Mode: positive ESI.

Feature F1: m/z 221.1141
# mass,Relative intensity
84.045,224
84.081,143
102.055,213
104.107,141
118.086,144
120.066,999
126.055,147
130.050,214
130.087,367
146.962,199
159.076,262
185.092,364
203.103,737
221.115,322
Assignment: C8H17N2O5+; most likely C8H16N2O5 as [M+H]+. No structure assigned. Class: Carboxylic acids and derivatives. Estimated probability 0.70. Retention 1.0 min.
Assigned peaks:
- 84.045 C4H6NO+
- 84.081 C5H10N+
- 102.055 C4H8NO2+
- 104.107 C5H14NO+
- 118.086 C5H12NO2+
- 120.066 C4H10NO3+
- 126.055 C6H8NO2+ loss of C2H9NO3
- 130.050 C5H8NO3+ loss of C3H9NO2
- 130.087 C6H12NO2+ loss of C2H5NO3
- 159.076 C6H11N2O3+ loss of C2H6O2
- 185.092 C8H13N2O3+ loss of 2 H2O
- 203.103 C8H15N2O4+ loss of H2O
- 221.115 C8H17N2O5+ (precursor)

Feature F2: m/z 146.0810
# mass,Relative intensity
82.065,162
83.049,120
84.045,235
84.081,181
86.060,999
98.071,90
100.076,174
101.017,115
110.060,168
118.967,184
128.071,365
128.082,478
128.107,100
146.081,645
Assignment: C6H12NO3+; most likely C6H11NO3 as [M+H]+. No structure assigned. Estimated probability 0.81. Retention 0.9 min.
Assigned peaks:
- 82.065 C5H8N+ loss of CH2O2 + H2O
- 83.049 C5H7O+ loss of CH5NO2
- 84.045 C4H6NO+ loss of C2H6O2
- 84.081 C5H10N+ loss of CH2O3
- 86.060 C4H8NO+ loss of C2H4O2
- 100.076 C5H10NO+ loss of CH2O2
- 110.060 C6H8NO+ loss of 2 H2O
- 128.071 C6H10NO2+ loss of H2O
- 146.081 C6H12NO3+ (precursor)

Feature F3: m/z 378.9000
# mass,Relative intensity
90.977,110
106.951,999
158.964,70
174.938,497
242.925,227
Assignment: Reads as inorganic or metal-containing ion. Estimated probability 0.80. Retention 0.9 min.

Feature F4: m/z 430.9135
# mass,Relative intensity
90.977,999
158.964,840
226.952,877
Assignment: Reads as salt cluster ion (C6H6O12Na7+). Estimated probability 0.84. Retention 0.9 min.

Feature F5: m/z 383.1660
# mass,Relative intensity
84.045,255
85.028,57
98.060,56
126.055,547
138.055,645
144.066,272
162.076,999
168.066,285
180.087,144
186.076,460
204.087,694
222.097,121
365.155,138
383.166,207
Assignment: C14H27N2O10+; most likely C14H26N2O10 as [M+H]+. No structure assigned. Estimated probability 0.90. Retention 1.0 min.
Assigned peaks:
- 84.045 C4H6NO+
- 85.028 C4H5O2+
- 98.060 C5H8NO+
- 126.055 C6H8NO2+
- 138.055 C7H8NO2+
- 144.066 C6H10NO3+
- 162.076 C6H12NO4+
- 168.066 C8H10NO3+
- 180.087 C6H14NO5+
- 186.076 C8H12NO4+
- 204.087 C8H14NO5+
- 222.097 C8H16NO6+
- 365.155 C14H25N2O9+ loss of H2O
- 383.166 C14H27N2O10+ (precursor)

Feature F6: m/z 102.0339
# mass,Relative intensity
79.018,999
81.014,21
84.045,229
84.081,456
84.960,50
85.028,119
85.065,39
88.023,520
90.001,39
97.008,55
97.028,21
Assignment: No annotation. Retention 1.0 min.

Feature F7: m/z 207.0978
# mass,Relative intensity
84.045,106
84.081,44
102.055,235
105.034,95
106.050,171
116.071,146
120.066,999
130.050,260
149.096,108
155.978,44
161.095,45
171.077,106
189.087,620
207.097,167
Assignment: [M+H]+ of C7H14N2O5; a weak lead is Serinylthreonine, CC(O)C(NC(=O)C(N)CO)C(=O)O or something close to it. Estimated probability 0.65. Retention 1.0 min.
Structure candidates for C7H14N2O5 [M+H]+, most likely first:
- Serinylthreonine, CC(O)C(NC(=O)C(N)CO)C(=O)O 0.65
- other 0.35
Assigned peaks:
- 84.045 C4H6NO+
- 84.081 C5H10N+
- 102.055 C4H8NO2+
- 106.050 C3H8NO3+
- 116.071 C5H10NO2+ loss of C2H5NO3
- 120.066 C4H10NO3+ loss of C3H5NO2
- 130.050 C5H8NO3+ loss of C2H7NO2
- 171.077 C7H11N2O3+ loss of 2 H2O
- 189.087 C7H13N2O4+ loss of H2O
- 207.097 C7H15N2O5+ (precursor)

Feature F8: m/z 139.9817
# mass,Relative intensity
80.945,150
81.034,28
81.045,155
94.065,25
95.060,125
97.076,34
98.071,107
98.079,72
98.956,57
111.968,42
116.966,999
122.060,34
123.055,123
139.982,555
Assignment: Reads as inorganic or metal-containing ion. This scan alone may not settle the call. Estimated probability 0.78. Retention 1.0 min.
